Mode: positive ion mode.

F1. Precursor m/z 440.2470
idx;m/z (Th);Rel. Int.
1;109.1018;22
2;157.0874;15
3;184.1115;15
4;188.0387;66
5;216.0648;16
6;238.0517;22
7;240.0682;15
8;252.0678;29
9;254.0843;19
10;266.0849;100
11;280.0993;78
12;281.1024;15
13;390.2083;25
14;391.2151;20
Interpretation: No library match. No confident formula. Fragments with one fitting formula: 109.1018 C8H13+. Observed at 5.5 min.

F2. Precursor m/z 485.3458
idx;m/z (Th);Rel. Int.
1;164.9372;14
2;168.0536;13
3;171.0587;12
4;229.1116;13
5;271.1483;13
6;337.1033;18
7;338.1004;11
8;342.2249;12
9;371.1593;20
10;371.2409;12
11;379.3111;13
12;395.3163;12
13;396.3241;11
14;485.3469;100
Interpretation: Ion formula probably C25H50NaO7+. This ion alone may not settle the call. Observed at 7.0 min.

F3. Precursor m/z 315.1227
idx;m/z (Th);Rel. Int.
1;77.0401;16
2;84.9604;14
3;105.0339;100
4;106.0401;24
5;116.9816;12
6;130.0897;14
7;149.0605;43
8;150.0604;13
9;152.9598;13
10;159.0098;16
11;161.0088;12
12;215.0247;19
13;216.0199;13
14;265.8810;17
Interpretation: [M+H]+ of C18H18O5; a weak lead is Diethylene glycol dibenzoate, O=C(OCCOCCOC(=O)c1ccccc1)c1ccccc1 or something close to it. Observed at 2.6 min.

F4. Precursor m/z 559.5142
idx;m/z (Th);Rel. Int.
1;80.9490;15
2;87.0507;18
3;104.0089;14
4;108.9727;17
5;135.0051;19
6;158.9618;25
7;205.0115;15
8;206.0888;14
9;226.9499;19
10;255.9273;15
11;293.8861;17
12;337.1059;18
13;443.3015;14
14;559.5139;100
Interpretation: Ion formula probably C34H68N2NaO2+. This ion alone may not settle the call. Some main peaks are unassigned, so the spectrum may be mixed. Observed at 12.7 min.

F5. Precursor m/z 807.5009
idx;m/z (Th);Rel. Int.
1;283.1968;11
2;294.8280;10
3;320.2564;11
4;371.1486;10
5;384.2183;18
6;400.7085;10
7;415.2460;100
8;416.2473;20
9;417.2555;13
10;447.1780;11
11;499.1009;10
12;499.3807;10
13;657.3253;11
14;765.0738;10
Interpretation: Ion formula probably C46H72NaO10+. (p = 0.83). Observed at 6.7 min.
Peaks: 447.1780 C25H28NaO6+ | 499.3807 C32H51O4+

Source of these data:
Organism: Porites
Acquired on: maXis
Study design: Coral (Porites) samples were collected to allow 3D visualization of the coral metabolome.
Material: coral tissue
Study: 3D Coral Metabolomics
